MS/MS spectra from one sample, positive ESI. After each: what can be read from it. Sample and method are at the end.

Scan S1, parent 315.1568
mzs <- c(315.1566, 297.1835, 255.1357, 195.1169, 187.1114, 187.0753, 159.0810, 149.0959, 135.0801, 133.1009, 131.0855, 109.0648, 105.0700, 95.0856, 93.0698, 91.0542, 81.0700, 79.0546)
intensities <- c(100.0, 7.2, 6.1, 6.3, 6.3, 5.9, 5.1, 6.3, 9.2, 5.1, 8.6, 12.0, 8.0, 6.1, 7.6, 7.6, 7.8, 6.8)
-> Ion formula probably C17H24NaO4+. This scan alone may not settle the call. Observed at 4.8 min.
Annotated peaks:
  315.1566 C17H24NaO4+ (precursor)
  255.1357 C15H20NaO2+ (C2H4O2 lost)
  195.1169 C15H15+
  187.1114 C13H15O+
  187.0753 C12H11O2+
  159.0810 C11H11O+
  149.0959 C10H13O+
  135.0801 C9H11O+
  133.1009 C10H13+
  131.0855 C10H11+
  109.0648 C7H9O+
  105.0700 C8H9+
  95.0856 C7H11+
  93.0698 C7H9+
  91.0542 C7H7+
  81.0700 C6H9+
  79.0546 C6H7+
Chance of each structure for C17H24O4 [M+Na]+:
  isotrichodermin, CC(=O)OC1CC2(C)C3(C)CCC(C)=CC3OC1C21CO1 (0.14)
  CC(=O)OC1CC2C(C)CCC3C(C)C(=O)OC23C=C1C (0.04)
  none of these (0.82)

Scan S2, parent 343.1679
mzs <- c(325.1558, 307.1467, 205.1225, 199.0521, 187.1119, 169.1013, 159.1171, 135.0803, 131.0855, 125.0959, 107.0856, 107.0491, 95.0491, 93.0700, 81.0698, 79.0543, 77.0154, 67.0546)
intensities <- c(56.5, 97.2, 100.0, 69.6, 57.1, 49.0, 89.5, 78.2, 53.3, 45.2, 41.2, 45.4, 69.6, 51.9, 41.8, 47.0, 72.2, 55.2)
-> Mass differences fit 2 H2O to 307.1467. Formula candidates: C17H28O5P+, score 0.50. Assuming C17H28O5P+: fragment formulas: 325.1558 C17H26O4P+, 307.1467 C17H24O3P+, 205.1225 C13H17O2+, 199.0521 C9H12O3P+, 187.1119 C13H15O+, 169.1013 C13H13+, 159.1171 C12H15+, 135.0803 C9H11O+, 131.0855 C10H11+, 125.0959 C8H13O+, 107.0856 C8H11+, 107.0491 C7H7O+, 95.0491 C6H7O+, 93.0700 C7H9+, 81.0698 C6H9+, 79.0543 C6H7+, 67.0546 C5H7+. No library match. Observed at 4.7 min.

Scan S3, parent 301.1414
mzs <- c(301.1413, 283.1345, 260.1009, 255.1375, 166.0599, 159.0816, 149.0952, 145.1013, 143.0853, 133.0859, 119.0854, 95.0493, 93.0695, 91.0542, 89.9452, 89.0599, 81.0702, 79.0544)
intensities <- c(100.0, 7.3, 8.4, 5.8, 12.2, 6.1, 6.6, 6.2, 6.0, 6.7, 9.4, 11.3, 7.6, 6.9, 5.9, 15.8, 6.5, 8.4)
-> Ion formula probably C16H22NaO4+. Observed at 4.1 min.
Annotated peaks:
  301.1413 C16H22NaO4+ (precursor)
  149.0952 C10H13O+
  145.1013 C11H13+
  143.0853 C11H11+
  119.0854 C9H11+
  95.0493 C6H7O+
  93.0695 C7H9+
  91.0542 C7H7+
  81.0702 C6H9+
  79.0544 C6H7+

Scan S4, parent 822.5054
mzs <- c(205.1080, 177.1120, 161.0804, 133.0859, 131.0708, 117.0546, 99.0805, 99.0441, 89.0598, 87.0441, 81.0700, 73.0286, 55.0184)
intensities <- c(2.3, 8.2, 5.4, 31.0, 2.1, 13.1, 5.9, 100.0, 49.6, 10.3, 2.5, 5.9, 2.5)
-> Likely formula C37H72O18 ([M+NH4]+, ion C37H76NO18+). Observed at 4.3 min.
Annotated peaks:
  177.1120 C8H17O4+
  161.0804 C7H13O4+
  133.0859 C6H13O3+
  117.0546 C5H9O3+
  99.0805 C6H11O+
  99.0441 C5H7O2+
  89.0598 C4H9O2+
  87.0441 C4H7O2+
  73.0286 C3H5O2+

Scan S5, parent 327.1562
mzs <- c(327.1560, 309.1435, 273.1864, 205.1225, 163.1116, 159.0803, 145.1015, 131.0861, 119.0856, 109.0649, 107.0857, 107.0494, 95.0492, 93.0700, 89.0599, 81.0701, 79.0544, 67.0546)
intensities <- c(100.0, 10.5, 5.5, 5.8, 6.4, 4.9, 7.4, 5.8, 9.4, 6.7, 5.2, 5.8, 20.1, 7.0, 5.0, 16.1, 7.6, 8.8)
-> Ion formula probably C18H24NaO4+. This ion alone may not settle the call. Observed at 4.6 min.
Annotated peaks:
  327.1560 C18H24NaO4+ (precursor)
  205.1225 C13H17O2+
  163.1116 C11H15O+
  159.0803 C11H11O+
  145.1015 C11H13+
  131.0861 C10H11+
  119.0856 C9H11+
  109.0649 C7H9O+
  107.0857 C8H11+
  107.0494 C7H7O+
  95.0492 C6H7O+
  93.0700 C7H9+
  81.0701 C6H9+
  79.0544 C6H7+
  67.0546 C5H7+

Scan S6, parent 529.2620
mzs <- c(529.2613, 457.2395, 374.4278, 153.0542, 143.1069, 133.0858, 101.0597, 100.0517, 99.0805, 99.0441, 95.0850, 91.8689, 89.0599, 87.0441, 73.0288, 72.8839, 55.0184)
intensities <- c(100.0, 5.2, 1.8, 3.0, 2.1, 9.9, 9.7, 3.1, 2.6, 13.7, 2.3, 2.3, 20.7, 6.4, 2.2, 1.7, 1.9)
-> Ion formula probably C22H37N6O9+. The call may need more than this one scan. Observed at 4.8 min.
Annotated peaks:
  529.2613 C22H37N6O9+ (precursor)
  457.2395 C19H33N6O7+ (C3H4O2 lost)
  153.0542 C8H9O3+
  143.1069 C8H15O2+
  133.0858 C6H13O3+
  101.0597 C5H9O2+
  99.0805 C6H11O+
  99.0441 C5H7O2+
  95.0850 C7H11+
  89.0599 C4H9O2+
  87.0441 C4H7O2+
  73.0288 C3H5O2+
  55.0184 C3H3O+

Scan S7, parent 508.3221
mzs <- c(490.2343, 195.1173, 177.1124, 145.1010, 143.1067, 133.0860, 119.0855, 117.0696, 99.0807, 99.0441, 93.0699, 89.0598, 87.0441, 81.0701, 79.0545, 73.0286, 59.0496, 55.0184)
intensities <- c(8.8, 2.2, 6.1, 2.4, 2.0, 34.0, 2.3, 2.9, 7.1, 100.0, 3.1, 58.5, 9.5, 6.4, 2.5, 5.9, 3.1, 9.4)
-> Fragments with one fitting formula: 133.0860 C6H13O3+, 99.0807 C6H11O+, 99.0441 C5H7O2+, 89.0598 C4H9O2+, 87.0441 C4H7O2+, 81.0701 C6H9+, 73.0286 C3H5O2+. Often a marker: 133.0860 (polyethylene glycol unit), 89.0598 (polyethylene glycol unit); isomers are possible. Formula candidates: C25H51NO5PS+, score 0.08. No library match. Observed at 4.4 min.

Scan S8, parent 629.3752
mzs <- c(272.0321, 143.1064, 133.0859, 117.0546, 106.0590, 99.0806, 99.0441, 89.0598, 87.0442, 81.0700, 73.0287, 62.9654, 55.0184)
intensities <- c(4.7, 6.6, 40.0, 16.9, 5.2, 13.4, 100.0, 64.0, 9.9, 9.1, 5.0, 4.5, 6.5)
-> Ion formula probably C29H57O14+. Observed at 4.1 min.
Annotated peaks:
  143.1064 C8H15O2+
  133.0859 C6H13O3+
  117.0546 C5H9O3+
  99.0806 C6H11O+
  99.0441 C5H7O2+
  89.0598 C4H9O2+
  87.0442 C4H7O2+
  81.0700 C6H9+
  73.0287 C3H5O2+
  55.0184 C3H3O+

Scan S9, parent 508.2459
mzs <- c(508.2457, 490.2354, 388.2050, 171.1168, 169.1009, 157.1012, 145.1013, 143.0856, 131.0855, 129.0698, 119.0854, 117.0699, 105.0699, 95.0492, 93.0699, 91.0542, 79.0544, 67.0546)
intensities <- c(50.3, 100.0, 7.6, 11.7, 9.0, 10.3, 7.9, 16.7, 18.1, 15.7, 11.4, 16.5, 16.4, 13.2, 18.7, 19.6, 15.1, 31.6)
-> Mass differences fit H2O to 490.2354. Fragments with one fitting formula: 171.1168 C13H15+, 169.1009 C13H13+, 157.1012 C12H13+, 145.1013 C11H13+, 143.0856 C11H11+, 131.0855 C10H11+, 129.0698 C10H9+, 119.0854 C9H11+, 117.0699 C9H9+, 105.0699 C8H9+, 95.0492 C6H7O+, 93.0699 C7H9+, 91.0542 C7H7+, 79.0544 C6H7+, 67.0546 C5H7+. Often a marker: 91.0542 (benzyl or tropylium); isomers are possible. Formula candidates: C31H35NNaO4+, score 0.32; C27H39ClNO6+, score 0.10. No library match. Observed at 4.3 min.

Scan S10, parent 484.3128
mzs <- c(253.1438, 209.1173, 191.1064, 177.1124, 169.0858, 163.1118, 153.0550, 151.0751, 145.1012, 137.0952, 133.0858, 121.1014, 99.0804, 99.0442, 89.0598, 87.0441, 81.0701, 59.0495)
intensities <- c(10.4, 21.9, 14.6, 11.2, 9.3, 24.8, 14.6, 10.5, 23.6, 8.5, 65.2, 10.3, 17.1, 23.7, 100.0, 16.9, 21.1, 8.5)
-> Likely formula C22H42O10 ([M+NH4]+, ion C22H46NO10+). Observed at 4.4 min.
Annotated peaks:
  253.1438 C14H21O4+
  209.1173 C12H17O3+
  191.1064 C12H15O2+
  177.1124 C8H17O4+
  169.0858 C9H13O3+
  163.1118 C11H15O+
  153.0550 C8H9O3+
  151.0751 C9H11O2+
  145.1012 C11H13+
  137.0952 C9H13O+
  133.0858 C6H13O3+
  121.1014 C9H13+
  99.0804 C6H11O+
  99.0442 C5H7O2+
  89.0598 C4H9O2+
  87.0441 C4H7O2+
  81.0701 C6H9+
  59.0495 C3H7O+

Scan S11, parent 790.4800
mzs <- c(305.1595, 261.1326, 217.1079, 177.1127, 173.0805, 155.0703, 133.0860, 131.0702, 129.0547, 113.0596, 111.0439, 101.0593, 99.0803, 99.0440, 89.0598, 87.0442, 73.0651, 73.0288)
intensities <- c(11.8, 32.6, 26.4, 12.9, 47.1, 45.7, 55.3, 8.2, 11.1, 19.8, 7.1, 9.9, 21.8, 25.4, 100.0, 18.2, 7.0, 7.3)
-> Fragments with one fitting formula: 155.0703 C8H11O3+, 133.0860 C6H13O3+, 131.0702 C6H11O3+, 129.0547 C6H9O3+, 113.0596 C6H9O2+, 111.0439 C6H7O2+, 101.0593 C5H9O2+, 99.0803 C6H11O+, 99.0440 C5H7O2+, 89.0598 C4H9O2+, 87.0442 C4H7O2+, 73.0651 C4H9O+, 73.0288 C3H5O2+. Often a marker: 133.0860 (polyethylene glycol unit), 89.0598 (polyethylene glycol unit); isomers are possible. No confident formula. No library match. Observed at 4.7 min.

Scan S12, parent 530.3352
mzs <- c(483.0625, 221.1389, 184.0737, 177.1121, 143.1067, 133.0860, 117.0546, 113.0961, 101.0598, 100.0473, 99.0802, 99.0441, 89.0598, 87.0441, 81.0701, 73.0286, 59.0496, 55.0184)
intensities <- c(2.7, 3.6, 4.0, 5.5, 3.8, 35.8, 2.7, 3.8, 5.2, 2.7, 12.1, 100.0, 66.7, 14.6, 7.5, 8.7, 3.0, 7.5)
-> Fragments with one fitting formula: 133.0860 C6H13O3+, 101.0598 C5H9O2+, 99.0802 C6H11O+, 99.0441 C5H7O2+, 89.0598 C4H9O2+, 87.0441 C4H7O2+, 81.0701 C6H9+, 73.0286 C3H5O2+. Often a marker: 133.0860 (polyethylene glycol unit), 89.0598 (polyethylene glycol unit); isomers are possible. No confident formula. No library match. Observed at 4.4 min.

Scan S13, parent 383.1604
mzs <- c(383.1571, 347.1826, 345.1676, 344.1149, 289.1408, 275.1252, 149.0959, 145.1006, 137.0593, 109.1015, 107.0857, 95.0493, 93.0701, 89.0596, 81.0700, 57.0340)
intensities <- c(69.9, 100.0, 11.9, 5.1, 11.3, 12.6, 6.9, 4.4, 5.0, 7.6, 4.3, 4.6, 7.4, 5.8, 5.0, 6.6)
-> Mass differences fit HCl to 347.1826. Fragments with one fitting formula: 149.0959 C10H13O+, 109.1015 C8H13+, 93.0701 C7H9+, 89.0596 C4H9O2+, 81.0700 C6H9+, 57.0340 C3H5O+. No confident formula. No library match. Observed at 4.6 min.

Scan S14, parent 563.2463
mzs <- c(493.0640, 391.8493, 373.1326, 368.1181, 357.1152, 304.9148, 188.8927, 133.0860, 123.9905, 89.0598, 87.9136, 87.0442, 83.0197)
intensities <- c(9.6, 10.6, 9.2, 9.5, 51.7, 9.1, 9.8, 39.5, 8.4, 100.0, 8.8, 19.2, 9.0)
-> Fragments with one fitting formula: 133.0860 C6H13O3+, 89.0598 C4H9O2+, 87.0442 C4H7O2+. Often a marker: 133.0860 (polyethylene glycol unit), 89.0598 (polyethylene glycol unit); isomers are possible. No confident formula. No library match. Observed at 4.0 min.

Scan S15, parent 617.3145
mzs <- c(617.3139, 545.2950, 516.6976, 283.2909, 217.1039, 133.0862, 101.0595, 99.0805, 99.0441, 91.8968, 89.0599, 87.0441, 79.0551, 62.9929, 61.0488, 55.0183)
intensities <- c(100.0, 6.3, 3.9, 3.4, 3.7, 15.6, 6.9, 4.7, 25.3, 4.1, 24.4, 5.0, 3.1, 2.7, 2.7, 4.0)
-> Tentatively C#CCOCCOCCOCCOCCOCCOCCOCCOCCOCCOCCOCCOC(=O)C=C (C28H50O13, [M+Na]+). Observed at 4.8 min.
Annotated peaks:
  617.3139 C28H50NaO13+ (precursor)
  217.1039 C8H18NaO5+
  133.0862 C6H13O3+
  101.0595 C5H9O2+
  99.0805 C6H11O+
  99.0441 C5H7O2+
  89.0599 C4H9O2+
  87.0441 C4H7O2+
  79.0551 C6H7+
  55.0183 C3H3O+
Chance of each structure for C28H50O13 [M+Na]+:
  C#CCOCCOCCOCCOCCOCCOCCOCCOCCOCCOCCOCCOC(=O)C=C (0.66)
  none of these (0.34)

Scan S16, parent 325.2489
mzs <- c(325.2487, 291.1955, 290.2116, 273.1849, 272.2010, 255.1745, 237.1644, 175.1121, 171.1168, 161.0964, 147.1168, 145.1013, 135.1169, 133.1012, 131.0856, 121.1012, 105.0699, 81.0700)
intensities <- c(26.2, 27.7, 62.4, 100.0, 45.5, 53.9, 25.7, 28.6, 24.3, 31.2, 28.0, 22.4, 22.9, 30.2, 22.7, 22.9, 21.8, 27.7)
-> The ion is C18H33N2O3+. This scan alone may not settle the call. Observed at 4.2 min.
Annotated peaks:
  325.2487 C18H33N2O3+ (precursor)
  290.2116 C18H28NO2+ (H2O + NH3 lost)
  272.2010 C18H26NO+ (2 H2O + NH3 lost)
  175.1121 C12H15O+
  171.1168 C13H15+
  161.0964 C11H13O+
  147.1168 C11H15+
  145.1013 C11H13+
  135.1169 C10H15+
  133.1012 C10H13+
  131.0856 C10H11+
  121.1012 C9H13+
  105.0699 C8H9+
  81.0700 C6H9+

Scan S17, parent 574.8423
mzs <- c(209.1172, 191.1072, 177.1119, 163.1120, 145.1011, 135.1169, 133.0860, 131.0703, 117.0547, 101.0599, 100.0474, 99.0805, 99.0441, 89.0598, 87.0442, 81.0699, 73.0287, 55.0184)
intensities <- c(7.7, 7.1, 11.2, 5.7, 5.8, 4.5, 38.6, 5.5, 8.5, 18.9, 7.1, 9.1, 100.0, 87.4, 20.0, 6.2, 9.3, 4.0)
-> Fragments with one fitting formula: 163.1120 C11H15O+, 145.1011 C11H13+, 133.0860 C6H13O3+, 131.0703 C6H11O3+, 117.0547 C5H9O3+, 101.0599 C5H9O2+, 99.0805 C6H11O+, 99.0441 C5H7O2+, 89.0598 C4H9O2+, 87.0442 C4H7O2+, 81.0699 C6H9+, 73.0287 C3H5O2+. Often a marker: 133.0860 (polyethylene glycol unit), 89.0598 (polyethylene glycol unit); isomers are possible. No confident formula. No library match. Observed at 4.5 min.

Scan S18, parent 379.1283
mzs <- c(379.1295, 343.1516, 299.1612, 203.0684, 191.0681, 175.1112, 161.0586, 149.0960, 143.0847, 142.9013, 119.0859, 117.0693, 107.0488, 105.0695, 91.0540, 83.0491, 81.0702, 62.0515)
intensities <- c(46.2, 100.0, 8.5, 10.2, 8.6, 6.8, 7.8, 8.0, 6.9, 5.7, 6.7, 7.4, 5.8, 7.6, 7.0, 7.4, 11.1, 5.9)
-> Ion formula probably C18H25ClNaO5+. Observed at 4.4 min.
Annotated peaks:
  379.1295 C18H25ClNaO5+ (precursor)
  343.1516 C18H24NaO5+ (HCl lost)
  299.1612 C17H24NaO3+ (CHClO2 lost)
  203.0684 C10H12NaO3+
  191.0681 C9H12NaO3+
  175.1112 C12H15O+
  149.0960 C10H13O+
  143.0847 C11H11+
  119.0859 C9H11+
  117.0693 C9H9+
  107.0488 C7H7O+
  105.0695 C8H9+
  91.0540 C7H7+
  83.0491 C5H7O+
  81.0702 C6H9+

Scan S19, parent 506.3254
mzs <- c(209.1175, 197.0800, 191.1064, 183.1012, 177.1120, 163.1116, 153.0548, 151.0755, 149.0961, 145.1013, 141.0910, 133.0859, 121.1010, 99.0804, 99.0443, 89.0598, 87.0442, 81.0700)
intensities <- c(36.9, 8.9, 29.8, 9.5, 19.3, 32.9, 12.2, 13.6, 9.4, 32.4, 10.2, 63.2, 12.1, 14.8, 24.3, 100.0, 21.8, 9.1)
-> Ion formula probably C32H44NO4+. This scan alone may not settle the call. Observed at 4.4 min.
Annotated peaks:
  209.1175 C12H17O3+
  197.0800 C10H13O4+
  191.1064 C12H15O2+
  183.1012 C10H15O3+
  163.1116 C11H15O+
  153.0548 C8H9O3+
  151.0755 C9H11O2+
  149.0961 C10H13O+
  145.1013 C11H13+
  141.0910 C8H13O2+
  121.1010 C9H13+
  99.0804 C6H11O+
  99.0443 C5H7O2+
  87.0442 C4H7O2+
  81.0700 C6H9+

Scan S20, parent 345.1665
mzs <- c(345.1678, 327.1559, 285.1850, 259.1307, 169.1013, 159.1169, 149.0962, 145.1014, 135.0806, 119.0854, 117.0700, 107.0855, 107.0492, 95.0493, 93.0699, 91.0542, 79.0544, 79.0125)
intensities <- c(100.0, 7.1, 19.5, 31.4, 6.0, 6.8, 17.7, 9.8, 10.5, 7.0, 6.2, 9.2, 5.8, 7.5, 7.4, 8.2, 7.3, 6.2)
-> Mass differences fit H2O to 327.1559. Fragments with one fitting formula: 169.1013 C13H13+, 159.1169 C12H15+, 149.0962 C10H13O+, 145.1014 C11H13+, 135.0806 C9H11O+, 119.0854 C9H11+, 117.0700 C9H9+, 107.0855 C8H11+, 107.0492 C7H7O+, 95.0493 C6H7O+, 93.0699 C7H9+, 91.0542 C7H7+, 79.0544 C6H7+. Often a marker: 91.0542 (benzyl or tropylium); isomers are possible. No confident formula. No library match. Observed at 4.7 min.

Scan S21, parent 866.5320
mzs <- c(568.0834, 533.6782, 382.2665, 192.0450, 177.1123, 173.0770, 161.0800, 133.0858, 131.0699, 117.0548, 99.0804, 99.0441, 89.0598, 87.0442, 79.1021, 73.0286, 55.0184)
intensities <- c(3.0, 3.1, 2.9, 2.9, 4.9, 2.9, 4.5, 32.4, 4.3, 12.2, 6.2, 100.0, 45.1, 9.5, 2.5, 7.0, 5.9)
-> Likely formula C39H76O19 ([M+NH4]+, ion C39H80NO19+). Observed at 4.4 min.
Annotated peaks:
  177.1123 C8H17O4+
  161.0800 C7H13O4+
  133.0858 C6H13O3+
  131.0699 C6H11O3+
  117.0548 C5H9O3+
  99.0804 C6H11O+
  99.0441 C5H7O2+
  89.0598 C4H9O2+
  87.0442 C4H7O2+
  73.0286 C3H5O2+
  55.0184 C3H3O+

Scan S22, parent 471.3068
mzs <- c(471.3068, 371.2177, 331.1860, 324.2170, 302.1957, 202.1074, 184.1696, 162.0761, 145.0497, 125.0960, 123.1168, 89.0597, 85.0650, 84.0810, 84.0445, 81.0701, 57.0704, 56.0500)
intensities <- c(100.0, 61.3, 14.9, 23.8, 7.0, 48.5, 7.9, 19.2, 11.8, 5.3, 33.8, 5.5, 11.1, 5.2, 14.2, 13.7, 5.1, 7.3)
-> Ion formula probably C24H43N2O7+. Observed at 4.3 min.
Annotated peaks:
  471.3068 C24H43N2O7+ (precursor)
  371.2177 C18H31N2O6+
  331.1860 C15H27N2O6+
  324.2170 C18H30NO4+
  302.1957 C15H28NO5+
  202.1074 C9H16NO4+
  184.1696 C11H22NO+
  162.0761 C6H12NO4+
  145.0497 C6H9O4+
  125.0960 C8H13O+
  123.1168 C9H15+
  85.0650 C5H9O+
  84.0810 C5H10N+
  84.0445 C4H6NO+
  81.0701 C6H9+
  57.0704 C4H9+
  56.0500 C3H6N+

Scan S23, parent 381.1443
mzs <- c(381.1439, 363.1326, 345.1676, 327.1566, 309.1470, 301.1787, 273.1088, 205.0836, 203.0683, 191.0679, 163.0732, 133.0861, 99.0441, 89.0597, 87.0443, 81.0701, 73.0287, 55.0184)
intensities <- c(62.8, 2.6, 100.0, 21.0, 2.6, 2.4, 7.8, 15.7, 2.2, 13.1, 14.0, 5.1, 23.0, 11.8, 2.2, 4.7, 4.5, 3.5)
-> Ion formula probably C18H27ClNaO5+. This scan alone may not settle the call. Observed at 4.2 min.
Annotated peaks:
  381.1439 C18H27ClNaO5+ (precursor)
  345.1676 C18H26NaO5+ (HCl lost)
  273.1088 C14H18NaO4+
  205.0836 C10H14NaO3+
  191.0679 C9H12NaO3+
  163.0732 C8H12NaO2+
  99.0441 C5H7O2+
  81.0701 C6H9+
  73.0287 C3H5O2+

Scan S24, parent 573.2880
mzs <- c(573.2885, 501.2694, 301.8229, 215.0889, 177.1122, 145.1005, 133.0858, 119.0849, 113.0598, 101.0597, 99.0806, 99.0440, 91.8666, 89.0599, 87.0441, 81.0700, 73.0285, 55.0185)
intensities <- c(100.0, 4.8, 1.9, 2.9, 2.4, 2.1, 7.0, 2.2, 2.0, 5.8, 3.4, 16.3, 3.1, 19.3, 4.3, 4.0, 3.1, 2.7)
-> Likely formula C26H46O12 ([M+Na]+, ion C26H46NaO12+). Likely class: Carboxylic acids and derivatives. Observed at 4.8 min.
Annotated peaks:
  573.2885 C26H46NaO12+ (precursor)
  501.2694 C25H41O10+ (CH5NaO2 lost)
  215.0889 C8H16NaO5+
  177.1122 C8H17O4+
  145.1005 C11H13+
  133.0858 C6H13O3+
  119.0849 C9H11+
  113.0598 C6H9O2+
  101.0597 C5H9O2+
  99.0806 C6H11O+
  99.0440 C5H7O2+
  89.0599 C4H9O2+
  87.0441 C4H7O2+
  81.0700 C6H9+
  73.0285 C3H5O2+
  55.0185 C3H3O+

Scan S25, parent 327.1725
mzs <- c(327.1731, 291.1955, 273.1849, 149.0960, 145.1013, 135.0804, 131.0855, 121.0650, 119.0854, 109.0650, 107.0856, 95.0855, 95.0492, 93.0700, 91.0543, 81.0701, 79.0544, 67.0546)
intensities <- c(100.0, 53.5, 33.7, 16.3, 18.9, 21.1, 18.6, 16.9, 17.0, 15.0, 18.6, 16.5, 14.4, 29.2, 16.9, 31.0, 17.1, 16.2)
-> Mass differences fit HCl to 291.1955. Fragments with one fitting formula: 149.0960 C10H13O+, 145.1013 C11H13+, 135.0804 C9H11O+, 131.0855 C10H11+, 121.0650 C8H9O+, 119.0854 C9H11+, 109.0650 C7H9O+, 107.0856 C8H11+, 95.0855 C7H11+, 95.0492 C6H7O+, 93.0700 C7H9+, 91.0543 C7H7+, 81.0701 C6H9+, 79.0544 C6H7+, 67.0546 C5H7+. Often a marker: 91.0543 (benzyl or tropylium); isomers are possible. Formula candidates: C18H28ClO3+, score 0.14. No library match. Observed at 4.4 min.

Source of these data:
Source given for the study: environmental samples
MS platform: Q Exactive
Sample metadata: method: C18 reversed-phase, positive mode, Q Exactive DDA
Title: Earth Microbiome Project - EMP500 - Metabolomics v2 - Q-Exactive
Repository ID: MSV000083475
